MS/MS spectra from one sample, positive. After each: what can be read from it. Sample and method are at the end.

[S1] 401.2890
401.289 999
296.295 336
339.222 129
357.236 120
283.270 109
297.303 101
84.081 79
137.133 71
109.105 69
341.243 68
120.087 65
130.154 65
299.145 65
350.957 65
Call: Low-mass fragments fit 84.081 C5H10N+. RT = 398 s

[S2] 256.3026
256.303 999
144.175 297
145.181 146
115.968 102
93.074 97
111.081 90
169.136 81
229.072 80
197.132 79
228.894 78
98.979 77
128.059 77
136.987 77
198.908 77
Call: Tentative composition C17H38N+. This scan alone may not settle the call. RT = 461 s

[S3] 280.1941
224.130 999 C12H18NO3+ loss of C4H8
280.191 466 C16H26NO3+ (precursor)
150.094 243
149.026 157
225.138 157
152.109 155
147.077 137
181.159 128 C12H21O+ loss of C4H5NO2
165.089 121
151.100 113
137.096 100 C9H13O+ loss of C7H13NO2
161.998 98
195.094 98
147.119 94
Call: Tentative composition C16H26NO3+. This scan alone may not settle the call. Estimated probability 0.88. RT = 395 s

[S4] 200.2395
200.239 999 C13H30N+ (precursor)
116.144 214 C7H18N+ loss of C6H12
117.148 37
114.126 18 C7H16N+ loss of C6H14
77.031 10
86.095 9 C5H12N+ loss of C8H18
138.018 9
95.032 8
124.051 8
157.095 8
83.087 8
110.982 8
155.980 7
107.045 7
Call: Tentative composition C13H30N+. Class: Organonitrogen compounds. This scan alone may not settle the call. Estimated probability 0.90. RT = 404 s

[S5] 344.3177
283.264 999 C18H35O2+ loss of C2H7NO
106.090 315
284.264 239
139.034 146
153.062 146
121.079 137
297.301 132
86.102 120
102.058 107
272.257 107 C16H34NO2+ loss of C4H8O
95.086 105 C7H11+
117.069 105 C9H9+
213.056 105
291.918 105
Call: Tentative composition C20H42NO3+. Estimated probability 0.51. RT = 394 s.
Possible structures for C20H41NO3 [M+H]+ (probability): N,N-bis(2-hydroxyethyl)hexadecanamide, CCCCCCCCCCCCCCCC(=O)N(CCO)CCO, p=0.20; something else, p=0.80

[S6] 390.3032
120.082 999 C8H10N+
166.090 567
149.025 275 C8H5O3+
121.084 237
134.108 142
167.090 133
116.074 131
113.097 121 C7H13O+
122.071 112
141.129 111 C9H17O+
176.027 105
346.319 105
70.064 102 C4H8N+
262.939 101
Call: Likely Phe-C15:0, CCCCCCCCCCCCCCC(=O)NC(Cc1ccccc1)C(=O)O or a close isomer (C24H39NO3, [M+H]+). Class: Carboxylic acids and derivatives. Estimated probability 0.74. RT = 488 s.
Possible structures for C24H39NO3 [M+H]+ (probability): Phe-C15:0, CCCCCCCCCCCCCCC(=O)NC(Cc1ccccc1)C(=O)O, p=0.19; something else, p=0.81

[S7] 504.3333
504.333 999 C27H47NNaO6+ (precursor)
270.319 433 C18H40N+
444.314 393
236.131 272
190.126 162
392.212 154
332.190 152
445.318 151
254.140 135 C13H20NO4+
208.135 129 C12H18NO2+
163.115 85
271.321 82
305.174 76
162.132 75
Call: Likely formula C27H47NO6 ([M+Na]+, ion C27H47NNaO6+). This scan alone may not settle the call. Estimated probability 0.77. RT = 511 s

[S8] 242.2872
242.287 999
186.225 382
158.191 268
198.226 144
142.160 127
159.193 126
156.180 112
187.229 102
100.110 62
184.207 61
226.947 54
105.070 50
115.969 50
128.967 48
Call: Ion formula C16H36N+; adduct and structure open. This scan alone may not settle the call. RT = 511 s

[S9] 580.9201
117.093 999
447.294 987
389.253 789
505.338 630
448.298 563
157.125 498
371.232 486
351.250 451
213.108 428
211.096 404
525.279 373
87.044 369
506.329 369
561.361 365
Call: Low-mass fragments fit 87.044 C4H7O2+. RT = 485 s

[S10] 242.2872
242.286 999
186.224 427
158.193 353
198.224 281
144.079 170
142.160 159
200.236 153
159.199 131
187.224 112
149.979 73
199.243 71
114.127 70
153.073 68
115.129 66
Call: Tentative composition C16H36N+. This scan alone may not settle the call. RT = 480 s

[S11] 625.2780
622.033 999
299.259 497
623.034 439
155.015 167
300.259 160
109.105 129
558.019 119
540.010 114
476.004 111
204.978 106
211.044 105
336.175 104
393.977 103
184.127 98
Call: Tentative composition C24H51O14P2+. This scan alone may not settle the call. Some main peaks are unassigned, so the spectrum may be mixed. RT = 407 s

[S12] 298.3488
298.348 999 C20H44N+ (precursor)
186.223 969 C12H28N+ loss of C8H16
214.258 130
187.223 125
102.128 120 C6H16N+ loss of C14H28
109.104 108
188.232 93
217.885 70
99.086 64
106.071 60
177.178 58
180.886 56
111.047 53
123.093 52
Call: Tentative composition C20H44N+. This scan alone may not settle the call. Estimated probability 0.82. RT = 448 s

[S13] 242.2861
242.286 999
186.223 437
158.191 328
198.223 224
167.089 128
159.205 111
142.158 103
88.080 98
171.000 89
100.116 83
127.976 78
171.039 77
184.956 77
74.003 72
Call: Tentative composition C16H36N+. RT = 417 s

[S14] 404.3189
120.082 999 C8H10N+
166.089 423
150.062 132
199.029 85
200.240 85
375.959 85
402.301 78
213.048 76
131.053 72
121.088 71
95.085 70 C7H11+
195.008 69
404.313 68 C25H42NO3+ (precursor)
259.178 67
Call: Likely Phe-C16:0, CCCCCCCCCCCCCCCC(=O)NC(Cc1ccccc1)C(=O)O or a close isomer (C25H41NO3, [M+H]+). Class: Carboxylic acids and derivatives. Estimated probability 0.74. RT = 507 s.
Possible structures for C25H41NO3 [M+H]+ (probability): Phe-C16:0, CCCCCCCCCCCCCCCC(=O)NC(Cc1ccccc1)C(=O)O, p=0.43; something else, p=0.57

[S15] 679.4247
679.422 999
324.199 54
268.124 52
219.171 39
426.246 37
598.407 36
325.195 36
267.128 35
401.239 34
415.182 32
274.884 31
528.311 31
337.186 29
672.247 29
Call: Tentative composition C39H60NaO8+. This ion alone may not settle the call. RT = 496 s

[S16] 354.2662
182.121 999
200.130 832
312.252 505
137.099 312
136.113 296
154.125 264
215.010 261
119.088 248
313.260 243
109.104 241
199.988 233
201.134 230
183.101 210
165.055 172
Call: Tentative composition C20H36NO4+. Some main peaks are unassigned, so the spectrum may be mixed. RT = 401 s

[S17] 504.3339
270.318 999 C18H40N+
504.331 763 C27H47NNaO6+ (precursor)
444.310 568
332.186 374 C17H27NNaO4+ loss of C10H20O2
236.132 368
271.318 305
392.205 235 C19H31NNaO6+ loss of C8H16
190.127 213
249.104 213
502.317 193
446.325 175
218.116 159
208.135 143 C12H18NO2+
254.139 131
Call: Tentative composition C27H47NNaO6+. This scan alone may not settle the call. Estimated probability 0.55. RT = 507 s

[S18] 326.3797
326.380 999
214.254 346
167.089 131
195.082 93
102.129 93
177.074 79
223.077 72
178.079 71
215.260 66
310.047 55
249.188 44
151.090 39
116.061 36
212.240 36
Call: Tentative composition C22H48N+. This scan alone may not settle the call. RT = 401 s

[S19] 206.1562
105.071 999 C8H9+ loss of C5H11NO
103.055 229 C8H7+ loss of C5H13NO
106.074 148
77.038 28
104.059 24
79.056 21
102.093 18
122.096 17
127.015 14
93.050 14
80.904 13
133.069 13
144.090 13
123.091 12
Call: Tentative composition C13H20NO+. This scan alone may not settle the call. Estimated probability 0.81. RT = 384 s

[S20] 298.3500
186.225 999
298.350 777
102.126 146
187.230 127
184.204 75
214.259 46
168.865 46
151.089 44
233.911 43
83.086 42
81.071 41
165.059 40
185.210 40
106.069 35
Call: Tentative composition C20H44N+. This scan alone may not settle the call. RT = 511 s

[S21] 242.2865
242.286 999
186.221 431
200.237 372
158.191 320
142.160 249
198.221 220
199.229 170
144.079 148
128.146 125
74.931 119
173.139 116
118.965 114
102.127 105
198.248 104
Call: Tentative composition C16H36N+. This scan alone may not settle the call. RT = 448 s

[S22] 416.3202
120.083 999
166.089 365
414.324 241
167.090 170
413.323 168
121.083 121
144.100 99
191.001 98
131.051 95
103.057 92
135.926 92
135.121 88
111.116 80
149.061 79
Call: Ion formula C26H42NO3+; adduct and structure open. This scan alone may not settle the call. Some main peaks are unassigned, so the spectrum may be mixed. RT = 495 s

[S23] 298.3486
298.347 999 C20H44N+ (precursor)
186.224 522 C12H28N+ loss of C8H16
187.227 130
102.127 89 C6H16N+ loss of C14H28
151.088 73
141.055 58
109.068 53
285.202 53
109.054 52
174.902 50
195.124 49
112.997 46
111.121 44
163.090 44
Call: Tentative composition C20H44N+. Estimated probability 0.54. RT = 414 s

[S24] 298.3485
298.350 999 C20H44N+ (precursor)
186.223 523 C12H28N+ loss of C8H16
187.228 177
102.127 110 C6H16N+ loss of C14H28
123.120 60
214.256 58
130.162 56
184.208 55 C12H26N+ loss of C8H18
256.260 54
123.093 53
281.295 42
145.059 41
225.118 41
161.141 39
Call: Tentative composition C20H44N+. Estimated probability 0.66. RT = 479 s

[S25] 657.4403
323.188 999 C18H27O5+
267.125 879 C14H19O5+
527.303 280 C31H43O7+ loss of C8H18O
324.192 267
163.113 221 C11H15O+
415.178 217 C23H27O7+
471.245 199
433.189 175 C23H29O8+
268.127 165
149.062 150 C9H9O2+
161.082 130 C7H13O4+
528.306 101
219.175 98 C15H23O+
416.181 88
Call: [M+H]+ of C39H60O8; best candidate, uncertain: CC(C)(C)c1cc(CCC(=O)OCC(CO)(CO)COC(=O)CCc2cc(C(C)(C)C)c(O)c(C(C)(C)C)c2)cc(C(C)(C)C)c1O. Class: Benzene and substituted derivatives. Estimated probability 0.64. RT = 498 s.
Possible structures for C39H60O8 [M+H]+ (probability): CC(C)(C)c1cc(CCC(=O)OCC(CO)(CO)COC(=O)CCc2cc(C(C)(C)C)c(O)c(C(C)(C)C)c2)cc(C(C)(C)C)c1O, p=0.64; CC(C)(C)c1cc(CCC(=O)OCC(C)(COC(=O)CCc2cc(C(C)(C)C)c(O)c(C(C)(C)C)c2)C(O)O)cc(C(C)(C)C)c1O, p=0.07; something else, p=0.29

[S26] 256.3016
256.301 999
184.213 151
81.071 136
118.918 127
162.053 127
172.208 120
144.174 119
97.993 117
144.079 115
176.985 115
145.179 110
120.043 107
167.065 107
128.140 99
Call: Tentative composition C17H38N+. This scan alone may not settle the call. RT = 399 s

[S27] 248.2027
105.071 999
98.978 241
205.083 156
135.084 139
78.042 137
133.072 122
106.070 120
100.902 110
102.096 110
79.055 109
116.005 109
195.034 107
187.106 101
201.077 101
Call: Tentative composition C16H26NO+. This scan alone may not settle the call. Some main peaks are unassigned, so the spectrum may be mixed. RT = 376 s

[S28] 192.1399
105.071 999 C8H9+ loss of C4H9NO
103.055 444 C8H7+ loss of C4H11NO
106.077 194
79.055 167 C6H7+ loss of C6H11NO
91.054 148 C7H7+ loss of C5H11NO
119.050 109 C8H7O+ loss of C4H11N
151.088 83
121.075 71
107.105 67
125.055 66
120.054 61
135.090 60
90.904 58
92.058 57
Call: Tentative composition C12H18NO+. Estimated probability 0.79. RT = 386 s

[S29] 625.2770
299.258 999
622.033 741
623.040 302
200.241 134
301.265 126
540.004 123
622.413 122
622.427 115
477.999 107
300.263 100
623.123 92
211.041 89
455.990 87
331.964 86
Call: Tentative composition C24H51O14P2+. This scan alone may not settle the call. Some main peaks are unassigned, so the spectrum may be mixed. RT = 395 s

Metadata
Source given for the study: environmental samples
Mass spectrometer: maXis
Preparation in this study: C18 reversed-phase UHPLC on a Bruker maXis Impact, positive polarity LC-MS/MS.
Setting: cave
Material: bacterial isolate
Study: Cave Bacteria Metabolic Profiling
MassIVE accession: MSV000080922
